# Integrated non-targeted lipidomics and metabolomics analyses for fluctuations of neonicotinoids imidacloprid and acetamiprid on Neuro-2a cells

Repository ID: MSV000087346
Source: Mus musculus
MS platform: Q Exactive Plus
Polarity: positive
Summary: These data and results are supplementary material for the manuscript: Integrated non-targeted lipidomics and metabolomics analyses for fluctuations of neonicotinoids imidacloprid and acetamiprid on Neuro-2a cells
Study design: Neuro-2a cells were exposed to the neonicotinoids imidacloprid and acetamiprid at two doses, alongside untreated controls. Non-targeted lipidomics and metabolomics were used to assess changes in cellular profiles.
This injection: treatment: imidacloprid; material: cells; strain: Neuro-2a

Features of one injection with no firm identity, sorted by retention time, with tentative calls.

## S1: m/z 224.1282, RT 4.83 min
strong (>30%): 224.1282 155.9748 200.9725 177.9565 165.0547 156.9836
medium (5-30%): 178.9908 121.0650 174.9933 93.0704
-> Ion formula probably C12H18NO3+. Some main peaks are unassigned, so the spectrum may be mixed.

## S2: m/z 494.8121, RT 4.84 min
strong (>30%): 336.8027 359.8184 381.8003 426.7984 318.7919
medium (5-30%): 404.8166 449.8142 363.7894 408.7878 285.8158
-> Reads as inorganic or metal-containing ion.

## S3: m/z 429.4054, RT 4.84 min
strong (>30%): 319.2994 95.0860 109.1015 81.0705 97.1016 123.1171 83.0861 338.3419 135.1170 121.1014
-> Mass differences fit C3H9NO2 to 338.3419. Tentative formulas, best first: C25H53N2O3+ (84% of fragment height). If right, neutral C25H52N2O3, [M+H]+. If C25H53N2O3+: fragments: 338.3419 C22H44NO+, 319.2994 C22H39O+, 135.1170 C10H15+, 123.1171 C9H15+, 121.1014 C9H13+, 109.1015 C8H13+, 97.1016 C7H13+, 95.0860 C7H11+, 83.0861 C6H11+, 81.0705 C6H9+.

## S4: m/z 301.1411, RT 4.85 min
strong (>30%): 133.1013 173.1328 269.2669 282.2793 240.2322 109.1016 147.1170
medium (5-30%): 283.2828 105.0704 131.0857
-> Ion formula probably C16H22NaO4+. A better scan would help confirm this.
Peak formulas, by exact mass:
- 105.0704: C8H9+ loss of C8H13NaO4
- 109.1016: C8H13+ loss of C8H9NaO4
- 131.0857: C10H11+ loss of C6H11NaO4
- 133.1013: C10H13+ loss of C6H9NaO4
- 147.1170: C11H15+ loss of C5H7NaO4
- 173.1328: C13H17+ loss of C3H5NaO4

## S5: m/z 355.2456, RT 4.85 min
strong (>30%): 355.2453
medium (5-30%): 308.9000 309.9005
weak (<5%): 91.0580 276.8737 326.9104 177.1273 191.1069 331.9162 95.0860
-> Fragments with one fitting formula: 95.0860 C7H11+.

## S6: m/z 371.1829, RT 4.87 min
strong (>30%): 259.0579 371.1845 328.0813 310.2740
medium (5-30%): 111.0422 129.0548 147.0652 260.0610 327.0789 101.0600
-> Ion formula probably C20H28NaO5+.
Peak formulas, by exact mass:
- 101.0600: C5H9O2+
- 111.0422: C4H8NaO2+
- 129.0548: C6H9O3+
- 147.0652: C6H11O4+
- 259.0579: C12H12NaO5+ loss of C8H16
- 371.1845: C20H28NaO5+ precursor

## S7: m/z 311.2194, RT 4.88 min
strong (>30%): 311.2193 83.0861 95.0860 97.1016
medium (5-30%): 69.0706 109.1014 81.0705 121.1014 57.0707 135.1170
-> Fragments with one fitting formula: 109.1014 C8H13+, 97.1016 C7H13+, 95.0860 C7H11+, 83.0861 C6H11+, 81.0705 C6H9+, 69.0706 C5H9+, 57.0707 C4H9+.

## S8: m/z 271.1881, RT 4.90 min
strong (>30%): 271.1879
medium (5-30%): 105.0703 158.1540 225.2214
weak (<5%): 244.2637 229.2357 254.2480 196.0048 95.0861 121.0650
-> Not annotated.
